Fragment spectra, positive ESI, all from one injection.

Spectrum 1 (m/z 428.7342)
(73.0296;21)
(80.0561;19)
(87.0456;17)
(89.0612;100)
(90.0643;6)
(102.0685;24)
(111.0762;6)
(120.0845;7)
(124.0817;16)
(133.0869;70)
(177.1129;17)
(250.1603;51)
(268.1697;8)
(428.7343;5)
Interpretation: Small ions: 89.0612 C4H9O2+, 87.0456 C4H7O2+, 73.0296 C3H5O2+. Retention 228 s.

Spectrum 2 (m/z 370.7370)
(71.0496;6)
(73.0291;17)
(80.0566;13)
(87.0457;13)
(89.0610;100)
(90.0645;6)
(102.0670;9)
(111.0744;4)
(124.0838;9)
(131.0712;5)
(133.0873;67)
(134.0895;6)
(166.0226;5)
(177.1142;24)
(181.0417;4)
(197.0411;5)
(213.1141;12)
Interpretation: Small ions: 89.0610 C4H9O2+, 87.0457 C4H7O2+, 73.0291 C3H5O2+. Retention 219 s.

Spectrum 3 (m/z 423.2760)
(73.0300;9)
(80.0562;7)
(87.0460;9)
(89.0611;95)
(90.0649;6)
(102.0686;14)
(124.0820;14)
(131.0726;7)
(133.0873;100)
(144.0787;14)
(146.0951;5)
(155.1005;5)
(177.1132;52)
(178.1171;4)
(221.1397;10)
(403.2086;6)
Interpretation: Small ions: 89.0611 C4H9O2+, 87.0460 C4H7O2+, 73.0300 C3H5O2+. Retention 226 s.

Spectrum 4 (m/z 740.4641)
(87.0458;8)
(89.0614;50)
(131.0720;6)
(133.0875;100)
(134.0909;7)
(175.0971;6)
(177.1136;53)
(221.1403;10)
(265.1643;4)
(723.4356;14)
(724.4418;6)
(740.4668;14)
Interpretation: Assigned ions: 723.4356 C32H67O17+, 221.1403 C10H21O5+, 177.1136 C8H17O4+, 131.0720 C6H11O3+, 89.0614 C4H9O2+, 87.0458 C4H7O2+. Tentatively HO-PEG16-OH, OCCOCCOCCOCCOCCOCCOCCOCCOCCOCCOCCOCCOCCOCCOCCOCCO (C32H66O17, [M+NH4]+). Likely class: Organooxygen compounds. Retention 220 s.
Structure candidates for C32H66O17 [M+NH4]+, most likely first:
HO-PEG16-OH, OCCOCCOCCOCCOCCOCCOCCOCCOCCOCCOCCOCCOCCOCCOCCOCCO (0.69)
something else (0.31)

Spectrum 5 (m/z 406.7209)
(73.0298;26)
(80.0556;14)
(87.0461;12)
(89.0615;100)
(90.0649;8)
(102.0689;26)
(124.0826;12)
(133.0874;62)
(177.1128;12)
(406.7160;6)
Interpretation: Small ions: 89.0615 C4H9O2+, 87.0461 C4H7O2+, 73.0298 C3H5O2+. Retention 225 s.

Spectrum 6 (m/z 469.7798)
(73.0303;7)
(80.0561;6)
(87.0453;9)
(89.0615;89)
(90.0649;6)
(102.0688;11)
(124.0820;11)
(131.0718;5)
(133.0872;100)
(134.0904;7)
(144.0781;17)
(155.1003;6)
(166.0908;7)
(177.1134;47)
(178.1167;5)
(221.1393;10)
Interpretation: Small ions: 89.0615 C4H9O2+, 87.0453 C4H7O2+, 73.0303 C3H5O2+. Retention 232 s.

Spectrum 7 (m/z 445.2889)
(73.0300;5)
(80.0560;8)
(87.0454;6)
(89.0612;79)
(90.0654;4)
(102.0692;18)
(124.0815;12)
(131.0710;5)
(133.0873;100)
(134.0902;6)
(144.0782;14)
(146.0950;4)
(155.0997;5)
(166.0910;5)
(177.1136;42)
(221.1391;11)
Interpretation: Small ions: 89.0612 C4H9O2+, 87.0454 C4H7O2+, 73.0300 C3H5O2+. Retention 229 s.

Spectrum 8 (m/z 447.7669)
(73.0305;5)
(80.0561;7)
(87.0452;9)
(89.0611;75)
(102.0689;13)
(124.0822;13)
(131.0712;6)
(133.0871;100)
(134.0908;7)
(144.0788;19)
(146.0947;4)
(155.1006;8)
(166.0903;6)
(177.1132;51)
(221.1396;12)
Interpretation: Small ions: 89.0611 C4H9O2+, 87.0452 C4H7O2+, 73.0305 C3H5O2+. Retention 227 s.

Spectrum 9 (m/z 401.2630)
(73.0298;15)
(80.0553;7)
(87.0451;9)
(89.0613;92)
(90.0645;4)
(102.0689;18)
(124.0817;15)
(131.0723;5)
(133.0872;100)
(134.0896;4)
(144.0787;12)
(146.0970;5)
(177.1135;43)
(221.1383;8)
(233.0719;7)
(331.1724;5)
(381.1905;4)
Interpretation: Small ions: 89.0613 C4H9O2+, 87.0451 C4H7O2+, 73.0298 C3H5O2+. Retention 223 s.

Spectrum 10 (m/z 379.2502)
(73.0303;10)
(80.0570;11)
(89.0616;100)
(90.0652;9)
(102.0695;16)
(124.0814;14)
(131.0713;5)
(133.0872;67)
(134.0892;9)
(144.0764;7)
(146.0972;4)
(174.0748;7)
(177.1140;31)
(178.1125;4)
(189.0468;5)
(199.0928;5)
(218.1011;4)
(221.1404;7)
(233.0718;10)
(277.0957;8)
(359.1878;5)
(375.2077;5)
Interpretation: Ion formula probably C22H35O5+. A better scan would help confirm this. Retention 220 s.

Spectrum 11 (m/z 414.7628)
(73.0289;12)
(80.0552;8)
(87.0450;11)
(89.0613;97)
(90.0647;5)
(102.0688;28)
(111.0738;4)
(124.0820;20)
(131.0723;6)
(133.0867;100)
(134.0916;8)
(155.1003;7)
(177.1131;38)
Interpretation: Small ions: 89.0613 C4H9O2+, 87.0450 C4H7O2+, 73.0289 C3H5O2+. Retention 226 s.

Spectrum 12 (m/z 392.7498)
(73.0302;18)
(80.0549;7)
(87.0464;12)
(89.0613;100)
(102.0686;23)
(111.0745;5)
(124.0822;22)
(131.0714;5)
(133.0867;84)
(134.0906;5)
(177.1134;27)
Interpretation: Small ions: 89.0613 C4H9O2+, 73.0302 C3H5O2+. Retention 223 s.

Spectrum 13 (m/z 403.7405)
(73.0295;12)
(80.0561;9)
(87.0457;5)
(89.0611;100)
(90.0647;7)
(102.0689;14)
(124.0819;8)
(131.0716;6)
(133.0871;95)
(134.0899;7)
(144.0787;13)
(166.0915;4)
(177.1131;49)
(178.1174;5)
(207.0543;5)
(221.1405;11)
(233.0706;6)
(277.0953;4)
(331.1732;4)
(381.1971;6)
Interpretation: Small ions: 89.0611 C4H9O2+, 87.0457 C4H7O2+, 73.0295 C3H5O2+. Retention 222 s.

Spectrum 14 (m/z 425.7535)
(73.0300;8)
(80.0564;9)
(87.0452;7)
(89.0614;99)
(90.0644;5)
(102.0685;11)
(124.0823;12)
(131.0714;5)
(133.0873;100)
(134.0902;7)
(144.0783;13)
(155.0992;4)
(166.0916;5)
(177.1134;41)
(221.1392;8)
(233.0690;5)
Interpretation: Small ions: 89.0614 C4H9O2+, 87.0452 C4H7O2+, 73.0300 C3H5O2+. Retention 226 s.

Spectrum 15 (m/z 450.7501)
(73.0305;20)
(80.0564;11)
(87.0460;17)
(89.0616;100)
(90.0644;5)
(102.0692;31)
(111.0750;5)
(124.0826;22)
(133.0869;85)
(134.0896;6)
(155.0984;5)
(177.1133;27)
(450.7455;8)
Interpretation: Small ions: 89.0616 C4H9O2+, 87.0460 C4H7O2+, 73.0305 C3H5O2+. Retention 231 s.

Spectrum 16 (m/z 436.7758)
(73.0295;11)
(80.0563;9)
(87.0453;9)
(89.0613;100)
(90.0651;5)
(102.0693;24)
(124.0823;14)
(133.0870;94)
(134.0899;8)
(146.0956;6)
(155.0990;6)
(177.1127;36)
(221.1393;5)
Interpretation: Small ions: 89.0613 C4H9O2+, 87.0453 C4H7O2+, 73.0295 C3H5O2+. Retention 229 s.

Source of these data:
Organism: Homo sapiens
Acquired on: maXis
Preparation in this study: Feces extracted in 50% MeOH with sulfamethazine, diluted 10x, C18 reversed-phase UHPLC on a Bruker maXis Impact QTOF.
Sample: material: feces; treatment: with buffer; method: C18 RP-UHPLC, Bruker maXis Impact; clinical group: HIV infection with opioid and methamphetamine addiction; extract: 50% methanol
Data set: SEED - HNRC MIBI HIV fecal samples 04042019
Tags: CMI, SEED, HIV, fecal, Human
